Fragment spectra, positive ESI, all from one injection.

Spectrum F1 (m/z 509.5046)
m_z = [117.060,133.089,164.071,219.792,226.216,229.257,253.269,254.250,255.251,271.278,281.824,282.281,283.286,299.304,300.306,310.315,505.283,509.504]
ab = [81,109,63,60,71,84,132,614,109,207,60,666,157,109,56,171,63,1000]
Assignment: Tentative composition C32H65N2O2+. This scan alone may not settle the call. RT 9.7 min.

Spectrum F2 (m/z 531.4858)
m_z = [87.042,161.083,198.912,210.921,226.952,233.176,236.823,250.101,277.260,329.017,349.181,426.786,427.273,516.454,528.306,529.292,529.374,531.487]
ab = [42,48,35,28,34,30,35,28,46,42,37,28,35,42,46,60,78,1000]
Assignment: Tentative composition C32H64N2NaO2+. This ion alone may not settle the call. RT 9.7 min.

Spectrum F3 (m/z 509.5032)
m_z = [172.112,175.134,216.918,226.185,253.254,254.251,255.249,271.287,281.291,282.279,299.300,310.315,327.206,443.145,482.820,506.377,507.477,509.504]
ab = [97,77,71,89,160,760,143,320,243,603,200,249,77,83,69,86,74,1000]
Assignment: Tentative composition C32H65N2O2+. This scan alone may not settle the call. RT 9.7 min.

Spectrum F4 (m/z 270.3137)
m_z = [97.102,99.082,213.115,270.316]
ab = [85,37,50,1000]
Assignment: Ion formula C18H40N+; adduct and structure open. This scan alone may not settle the call. RT 9.7 min.

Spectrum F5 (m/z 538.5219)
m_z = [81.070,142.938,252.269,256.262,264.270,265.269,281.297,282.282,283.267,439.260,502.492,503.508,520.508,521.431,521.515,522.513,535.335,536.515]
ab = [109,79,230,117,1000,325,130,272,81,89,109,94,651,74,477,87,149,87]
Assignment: Ion formula C34H68NO3+; adduct and structure open. This scan alone may not settle the call. RT 9.9 min.

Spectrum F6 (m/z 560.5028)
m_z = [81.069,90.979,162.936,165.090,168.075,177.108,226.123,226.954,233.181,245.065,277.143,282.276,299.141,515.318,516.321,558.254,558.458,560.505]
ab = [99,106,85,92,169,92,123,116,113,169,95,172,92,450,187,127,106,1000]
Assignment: Tentative composition C36H66NO3+. This scan alone may not settle the call. RT 9.9 min.

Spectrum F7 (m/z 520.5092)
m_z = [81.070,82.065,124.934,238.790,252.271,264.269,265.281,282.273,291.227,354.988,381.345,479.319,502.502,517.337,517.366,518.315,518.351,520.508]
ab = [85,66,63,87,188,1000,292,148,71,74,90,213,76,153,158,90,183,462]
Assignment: Ion formula C34H66NO2+; adduct and structure open. RT 9.9 min.

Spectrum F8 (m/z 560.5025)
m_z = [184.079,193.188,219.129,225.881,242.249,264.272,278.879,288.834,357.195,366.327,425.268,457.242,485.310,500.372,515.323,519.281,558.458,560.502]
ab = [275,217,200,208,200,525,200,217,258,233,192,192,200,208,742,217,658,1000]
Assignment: Ion formula C36H66NO3+; adduct and structure open. This scan alone may not settle the call. RT 9.9 min.

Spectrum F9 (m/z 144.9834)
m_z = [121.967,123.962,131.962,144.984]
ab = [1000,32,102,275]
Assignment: Tentative composition C5H2N2NaS+. This scan alone may not settle the call. Some main peaks are unassigned, so the spectrum may be mixed. RT 10.0 min.

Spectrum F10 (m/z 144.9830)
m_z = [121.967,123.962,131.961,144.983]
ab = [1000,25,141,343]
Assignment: Tentative composition C5H2N2NaS+. This scan alone may not settle the call. Some main peaks are unassigned, so the spectrum may be mixed. RT 10.1 min.

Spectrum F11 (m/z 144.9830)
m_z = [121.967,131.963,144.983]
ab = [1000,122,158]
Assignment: Tentative composition C5H2N2NaS+. Some main peaks are unassigned, so the spectrum may be mixed. RT 10.2 min.

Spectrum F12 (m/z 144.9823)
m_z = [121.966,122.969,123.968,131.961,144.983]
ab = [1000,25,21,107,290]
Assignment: Likely inorganic or metal-containing ion. Estimated probability 0.80. RT 10.2 min.

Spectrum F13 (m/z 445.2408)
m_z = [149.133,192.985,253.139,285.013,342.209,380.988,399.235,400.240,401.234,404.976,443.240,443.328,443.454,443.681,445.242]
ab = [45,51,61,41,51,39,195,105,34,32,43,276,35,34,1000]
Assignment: Precursor loses CH2O2 to 399.235. By mass alone: 149.133 C11H17+. RT 10.2 min.

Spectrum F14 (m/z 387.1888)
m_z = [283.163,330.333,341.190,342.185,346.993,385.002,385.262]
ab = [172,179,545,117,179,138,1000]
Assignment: Tentative composition C21H27N2O5+. This scan alone may not settle the call. RT 10.3 min.

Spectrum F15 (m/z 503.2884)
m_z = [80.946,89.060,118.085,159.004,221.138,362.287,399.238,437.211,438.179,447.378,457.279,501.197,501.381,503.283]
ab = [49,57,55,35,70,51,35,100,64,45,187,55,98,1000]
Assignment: By mass alone: 118.085 C5H12NO2+, 89.060 C4H9O2+. RT 10.3 min.

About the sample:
Organism: Homo sapiens
MS platform: maXis impact HD
Method: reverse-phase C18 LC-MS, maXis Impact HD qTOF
Extract: 90% ethanol-water
Material: stool (fecal swab)
Project: American Gut Phase 1 - Metabolomics
Keywords: human, stool, fecal, metabolome
